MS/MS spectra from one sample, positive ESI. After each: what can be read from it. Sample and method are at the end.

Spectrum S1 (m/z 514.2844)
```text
86.0961 : 188 = C5H12N+
104.0503 : 447 = C7H6N+
110.0688 : 209
129.1021 : 305
143.0817 : 424
173.1282 : 388
183.1144 : 252 = C14H15+
185.0900 : 302
187.0991 : 126
191.0837 : 307 = C15H11+
201.1219 : 536
213.0856 : 1000
214.0846 : 134 = C13H12NO2+
215.1375 : 183
229.1143 : 220
229.1531 : 277
244.1691 : 226
258.1107 : 166 = C15H16NO3+
301.1844 : 268
326.1612 : 132
441.1939 : 178 = C22H33O7S+ (loss of C4H11N)
462.2605 : 244
```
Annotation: The ion is C26H44NO7S+. Likely class: Steroids and steroid derivatives. This scan alone may not settle the call. (p = 0.92). Eluted at 247 s.

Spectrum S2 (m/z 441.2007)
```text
89.0399 : 77 = C7H5+
117.0332 : 113 = C8H5O+
145.0280 : 442 = C9H5O2+
146.0322 : 53
149.0594 : 71 = C9H9O2+ (piece *C=Cc1ccc(O)c(OC)c1)
177.0543 : 1000 = C10H9O3+ feruloyl acylium
178.0546 : 128
235.1005 : 58
```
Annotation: [M+H]+ of C24H28N2O6, probably Diferuloyl putrescine, COc1cc(C=CC(=O)NCCCCNC(=O)C=Cc2ccc(O)c(OC)c2)ccc1O. Likely class: Cinnamic acids and derivatives. (p = 0.82). Eluted at 257 s.
Ranked candidates for C24H28N2O6 [M+H]+: Diferuloyl putrescine, COc1cc(C=CC(=O)NCCCCNC(=O)C=Cc2ccc(O)c(OC)c2)ccc1O: 0.82 | other: 0.18

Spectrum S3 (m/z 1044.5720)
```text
107.0456 : 88 = C2H7N2O3+
204.0849 : 100
410.7087 : 76
462.2597 : 319
463.2645 : 100
480.2756 : 1000
481.2827 : 465
482.2719 : 107
498.2803 : 416
514.2766 : 125
516.2393 : 90
516.3062 : 185
518.3011 : 198
532.2861 : 280
533.3146 : 141
538.2779 : 147
538.2977 : 141
539.2709 : 91
1031.5857 : 576
1032.5732 : 323
1033.5712 : 187
1034.6108 : 85
```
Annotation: Best ion formula, uncertain: C52H90N3O14S2+. Another ion of the same compound would help confirm this. (p = 0.67). Eluted at 257 s.

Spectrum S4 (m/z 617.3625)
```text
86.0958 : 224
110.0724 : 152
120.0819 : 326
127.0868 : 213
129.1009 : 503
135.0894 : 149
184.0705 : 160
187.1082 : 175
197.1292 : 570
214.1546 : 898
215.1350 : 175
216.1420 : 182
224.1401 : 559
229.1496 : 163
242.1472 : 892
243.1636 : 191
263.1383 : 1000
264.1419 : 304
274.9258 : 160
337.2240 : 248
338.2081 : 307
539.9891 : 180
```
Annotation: Small ions: 86.0958 C5H12N+. Eluted at 260 s.

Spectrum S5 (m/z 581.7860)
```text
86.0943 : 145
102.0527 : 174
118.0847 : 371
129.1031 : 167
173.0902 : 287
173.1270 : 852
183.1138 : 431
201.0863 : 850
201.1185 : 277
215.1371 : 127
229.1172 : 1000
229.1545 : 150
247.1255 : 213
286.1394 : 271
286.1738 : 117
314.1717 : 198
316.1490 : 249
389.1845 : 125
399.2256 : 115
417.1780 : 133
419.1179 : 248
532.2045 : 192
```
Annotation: Small ions: 129.1031 C6H13N2O+, 118.0847 C5H12NO2+, 102.0527 C4H8NO2+, 86.0943 C5H12N+. Eluted at 264 s.

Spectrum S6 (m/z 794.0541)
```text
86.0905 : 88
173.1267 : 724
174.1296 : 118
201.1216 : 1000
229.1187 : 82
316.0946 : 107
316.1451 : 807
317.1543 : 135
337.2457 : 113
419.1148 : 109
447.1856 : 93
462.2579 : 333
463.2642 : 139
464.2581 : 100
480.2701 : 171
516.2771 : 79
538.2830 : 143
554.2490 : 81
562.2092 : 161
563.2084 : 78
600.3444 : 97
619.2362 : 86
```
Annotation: Unassigned. Eluted at 284 s.

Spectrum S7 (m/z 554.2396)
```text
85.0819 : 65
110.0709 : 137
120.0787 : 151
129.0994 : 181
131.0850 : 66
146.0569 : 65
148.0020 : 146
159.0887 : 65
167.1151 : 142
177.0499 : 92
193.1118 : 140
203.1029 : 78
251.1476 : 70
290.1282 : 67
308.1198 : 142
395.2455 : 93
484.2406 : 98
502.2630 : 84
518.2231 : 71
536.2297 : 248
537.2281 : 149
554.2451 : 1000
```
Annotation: Losses from the precursor: H2O to 536.2297, 2 H2O to 518.2231. Eluted at 285 s.

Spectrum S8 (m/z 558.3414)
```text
105.0696 : 167 = C8H9+
120.0784 : 161 = C8H10N+
126.0221 : 1000 = C2H8NO3S+
147.1154 : 180 = C11H15+
149.1330 : 187 = C11H17+
157.1020 : 189
159.1136 : 406
161.1300 : 171 = C12H17+
175.1430 : 175
199.1474 : 313 = C15H19+
201.1643 : 141
213.1574 : 230
250.1084 : 160
252.1845 : 171
253.1914 : 154 = C19H25+
255.2027 : 176
271.2028 : 154 = C19H27O+
281.2224 : 168 = C21H29+
379.2969 : 353
380.2970 : 150
504.3096 : 317 = C29H46NO4S+ (loss of 3 H2O)
505.3102 : 333
```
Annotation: C29H52NO7S+; most likely C29H51NO7S as [M+H]+. No structure assigned. Likely class: Steroids and steroid derivatives. This scan alone may not settle the call. (p = 0.82). Eluted at 297 s.
Ranked candidates for C29H51NO7S [M+H]+: CC(CCCC(C)C1CCC2C3C(O)CC4CC(O)CC(O)C4(C)C3CCC12C)C(=O)NCCS(=O)(=O)O: 0.07 | CC(CCCC(C)C1CCC2C3C(O)CC4CC(O)CCC4(C)C3CC(O)C12C)C(=O)NCCS(=O)(=O)O: 0.03 | other: 0.90

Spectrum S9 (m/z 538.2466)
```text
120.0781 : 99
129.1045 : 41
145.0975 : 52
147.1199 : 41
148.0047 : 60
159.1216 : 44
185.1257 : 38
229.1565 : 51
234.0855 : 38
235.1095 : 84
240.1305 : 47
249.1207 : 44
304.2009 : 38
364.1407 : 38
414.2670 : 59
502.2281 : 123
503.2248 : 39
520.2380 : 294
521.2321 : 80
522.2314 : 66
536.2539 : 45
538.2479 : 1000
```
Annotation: Losses from the precursor: H2O to 520.2380, 2 H2O to 502.2281. Eluted at 304 s.

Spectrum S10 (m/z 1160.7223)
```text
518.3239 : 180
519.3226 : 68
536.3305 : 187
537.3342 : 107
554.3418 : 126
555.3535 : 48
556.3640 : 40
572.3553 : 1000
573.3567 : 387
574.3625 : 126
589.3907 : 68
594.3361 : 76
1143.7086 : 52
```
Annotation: The ion is C66H102N3O14+. Another ion of the same compound would help confirm this. Some main peaks are unassigned, so the spectrum may be mixed. Eluted at 314 s.

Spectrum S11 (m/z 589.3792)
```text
125.0972 : 98 = C8H13O+
136.0734 : 283 = C8H10NO+
145.0968 : 140 = C6H13N2O2+
182.0822 : 905
183.0836 : 225
209.1296 : 166
213.1659 : 209
215.1444 : 99
227.1402 : 220
227.1762 : 94
228.1448 : 161
229.1500 : 119
264.1203 : 145 = C14H18NO4+
319.1931 : 95
319.2423 : 320 = C24H31+
337.2499 : 856
338.2569 : 157
353.1442 : 97
518.3224 : 1000 = C33H44NO4+ (loss of H9NO3)
519.3248 : 350
520.3159 : 90
536.3306 : 253 = C33H46NO5+ (loss of 2 H2O + NH3)
```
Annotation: [M+NH4]+ of C33H49NO7; probably Tyr-CA, CC(CCC(=O)NC(Cc1ccc(O)cc1)C(=O)O)C1CCC2C3C(O)CC4CC(O)CCC4(C)C3CC(O)C12C or a near isomer. Likely class: Steroids and steroid derivatives. (p = 0.89). Eluted at 314 s.
Ranked candidates for C33H49NO7 [M+NH4]+: Tyr-CA, CC(CCC(=O)NC(Cc1ccc(O)cc1)C(=O)O)C1CCC2C3C(O)CC4CC(O)CCC4(C)C3CC(O)C12C: 0.23 | other: 0.77

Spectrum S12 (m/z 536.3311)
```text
104.1049 : 264 = C5H14NO+
105.0865 : 50
110.0717 : 73
129.0984 : 129
132.0755 : 60
146.9796 : 59
147.1184 : 122
148.0066 : 69
177.0579 : 111
184.0705 : 1000 = C5H15NO4P+
185.0657 : 57
190.0592 : 57
193.1156 : 70
209.1172 : 69 = C12H17O3+
211.1459 : 84
236.0912 : 56 = C12H14NO4+
249.1391 : 51
262.2308 : 55
355.2017 : 55
379.1754 : 58
384.2455 : 59 = C17H39NO6P+
462.2567 : 82 = C22H41NO7P+ (loss of C4H10O)
```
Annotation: C26H51NO8P+; most likely C26H50NO8P as [M+H]+. No structure assigned. This scan alone may not settle the call. (p = 0.71). Eluted at 327 s.

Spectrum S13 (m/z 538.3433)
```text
86.0948 : 93 = C5H12N+
104.1055 : 513 = C5H14NO+
124.9963 : 82
141.0647 : 41
148.0030 : 117
149.9959 : 63 = C3H5NO4P+
153.0708 : 44 = C12H9+
170.0851 : 47
171.1142 : 41 = C13H15+
173.1322 : 46 = C13H17+
184.0719 : 1000 = C5H15NO4P+
185.0766 : 163
199.0405 : 49
279.2064 : 44
346.1727 : 50
367.1709 : 43
375.0339 : 43
396.2691 : 41
502.2591 : 50
```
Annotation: Likely the lipid LPC 18:1;O (C26H52NO8P, [M+H]+). (p = 0.86). Eluted at 334 s.

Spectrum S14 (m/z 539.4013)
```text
132.1011 : 422 = C6H14NO2+
184.0722 : 179
199.1446 : 72 = C10H19N2O2+
209.1291 : 152
213.1624 : 139 = C16H21+
214.1418 : 221 = C11H20NO3+
223.1406 : 56
225.1561 : 74 = C12H21N2O2+
227.1414 : 194 = C16H19O+
227.1771 : 97 = C17H23+
241.1933 : 92 = C18H25+
243.1741 : 69 = C17H23O+
295.2048 : 92 = C21H27O+
295.2361 : 77 = C17H31N2O2+
319.2398 : 350 = C19H31N2O2+
320.2439 : 135
337.2502 : 868 = C19H33N2O3+
338.2545 : 287
468.3430 : 1000 = C30H46NO3+ (loss of H9NO3)
469.3459 : 300
470.3489 : 56
486.3542 : 129 = C30H48NO4+ (loss of 2 H2O + NH3)
```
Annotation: [M+NH4]+ of C30H51NO6; probably Leucocholic acid, CC(C)CC(NC(=O)CCC(C)C1CCC2C3C(O)CC4CC(O)CCC4(C)C3CC(O)C12C)C(=O)O or a near isomer. Likely class: Steroids and steroid derivatives. (p = 0.81). Eluted at 338 s.
Ranked candidates for C30H51NO6 [M+NH4]+: Leucocholic acid, CC(C)CC(NC(=O)CCC(C)C1CCC2C3C(O)CC4CC(O)CCC4(C)C3CC(O)C12C)C(=O)O: 0.81 | other: 0.19

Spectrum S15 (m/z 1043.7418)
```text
337.2510 : 44 = C24H33O+
468.3432 : 641 = C30H46NO3+
469.3454 : 203
486.3535 : 744 = C30H48NO4+
487.3596 : 258
488.3597 : 55
504.3629 : 602
505.3681 : 183
522.3746 : 1000
523.3785 : 309
524.3846 : 58
```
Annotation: The ion is C60H103N2O12+. Likely class: Steroids and steroid derivatives. (p = 0.99). Eluted at 339 s.

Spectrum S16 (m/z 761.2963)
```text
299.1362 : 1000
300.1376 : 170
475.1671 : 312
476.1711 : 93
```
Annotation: Tentatively Bilirubin glucuronide, C=CC1=C(C)C(=Cc2[nH]c(Cc3[nH]c(C=C4NC(=O)C(C)=C4C=C)c(C)c3CCC(=O)O)c(CCC(=O)OC3OC(C(=O)O)C(O)C(O)C3O)c2C)NC1=O or a related isomer (C39H44N4O12, [M+H]+). Likely class: Tetrapyrroles and derivatives. (p = 0.53). Eluted at 342 s.
Ranked candidates for C39H44N4O12 [M+H]+: Bilirubin glucuronide, C=CC1=C(C)C(=Cc2[nH]c(Cc3[nH]c(C=C4NC(=O)C(C)=C4C=C)c(C)c3CCC(=O)O)c(CCC(=O)OC3OC(C(=O)O)C(O)C(O)C3O)c2C)NC1=O: 0.23 | mono(glucosyluronic acid)bilirubin, C=CC1=C(C)C(=Cc2[nH]c(Cc3[nH]c(C=C4NC(=O)C(C)=C4C=C)c(C)c3CCC(=O)OC3OC(C(=O)O)C(O)C(O)C3O)c(CCC(=O)O)c2C)NC1=O: 0.21 | C=CC1=C(C)C(=Cc2[nH]c(Cc3[nH]c(C=C4NC(=O)C(C)=C4C=C)c(C)c3CCC(=O)O)c(CCC(=O)OC3C(O)C(O)OC(C(=O)O)C3O)c2C)NC1=O: 0.03 | C=CC1=C(C)C(=Cc2[nH]c(Cc3[nH]c(C=C4NC(=O)C(C)=C4C=C)c(C)c3CCC(=O)O)c(CCC(=O)OC3C(O)OC(C(=O)O)C(O)C3O)c2C)NC1=O: 0.03 | other: 0.50

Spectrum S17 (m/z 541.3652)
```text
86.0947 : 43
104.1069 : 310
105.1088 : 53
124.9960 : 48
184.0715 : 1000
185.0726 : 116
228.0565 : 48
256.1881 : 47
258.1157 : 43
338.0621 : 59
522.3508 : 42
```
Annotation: Small ions: 104.1069 C5H14NO+. Eluted at 357 s.

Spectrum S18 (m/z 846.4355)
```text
119.0840 : 1000 = C9H11+
120.0864 : 77
135.0791 : 281 = C9H11O+
147.0627 : 53 = C6H11O4+
281.1358 : 302 = C15H21O5+
415.2072 : 839
416.2113 : 252
417.2125 : 43
437.1892 : 76
```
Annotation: Best ion formula, uncertain: C48H64NO12+. Another ion of the same compound would help confirm this. (p = 0.71). Eluted at 360 s.

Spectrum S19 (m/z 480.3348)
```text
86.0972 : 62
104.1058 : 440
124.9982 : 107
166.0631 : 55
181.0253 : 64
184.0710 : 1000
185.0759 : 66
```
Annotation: Best ion formula, uncertain: C24H49NO6P+. What was isolated is the M+2 isotope of that ion. (p = 0.61). Eluted at 362 s.

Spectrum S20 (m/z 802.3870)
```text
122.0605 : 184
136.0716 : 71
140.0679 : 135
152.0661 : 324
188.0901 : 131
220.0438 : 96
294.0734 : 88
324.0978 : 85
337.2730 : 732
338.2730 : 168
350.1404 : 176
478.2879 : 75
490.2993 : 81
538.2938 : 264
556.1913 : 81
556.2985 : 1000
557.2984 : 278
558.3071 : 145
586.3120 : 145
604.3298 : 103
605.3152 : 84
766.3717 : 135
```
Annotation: Losses from the precursor: 2 H2O to 766.3717. Eluted at 363 s.

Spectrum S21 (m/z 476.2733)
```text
98.9857 : 77
104.1052 : 170 = C5H14NO+
105.0679 : 63 = C8H9+
105.1018 : 75
121.0976 : 125
124.9986 : 120 = C2H6O4P+
129.1049 : 64
133.0956 : 70
149.1290 : 118
161.1313 : 99 = C12H17+
166.0597 : 106
177.1632 : 72 = C13H21+
181.0256 : 336
184.0706 : 1000 = C5H15NO4P+
233.1471 : 84
240.0947 : 160
271.1764 : 99
293.2292 : 65
304.2610 : 149 = C20H34NO+
335.2557 : 348 = C21H35O3+
369.1788 : 67
454.2930 : 76
```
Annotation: Best ion formula, uncertain: C23H43NO7P+. This scan alone may not settle the call. (p = 0.84). Eluted at 366 s.

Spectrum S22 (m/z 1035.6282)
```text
104.1060 : 108 = C5H14NO+
184.0714 : 153 = C5H15NO4P+
410.2659 : 45
500.3220 : 45
516.2980 : 49
518.3229 : 1000
519.3287 : 343
520.3232 : 62
540.3057 : 53
1035.6364 : 149 = C52H97N2O14P2+ (precursor)
```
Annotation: Best ion formula, uncertain: C52H97N2O14P2+. Likely class: Glycerophospholipids. (p = 0.76). Eluted at 369 s.

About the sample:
Organism or sample type: Mus musculus
Mass spectrometer: maXis
Background: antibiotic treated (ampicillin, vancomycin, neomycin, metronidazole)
Health: healthy
Treatment: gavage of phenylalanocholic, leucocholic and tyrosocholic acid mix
Extract: methanol-water (7:3)
Method: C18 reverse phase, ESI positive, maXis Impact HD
Material: stomach
Title: Antibiotic Mice All Tissue
Keywords: Antibiotics, Bile Acids, Mice tissue
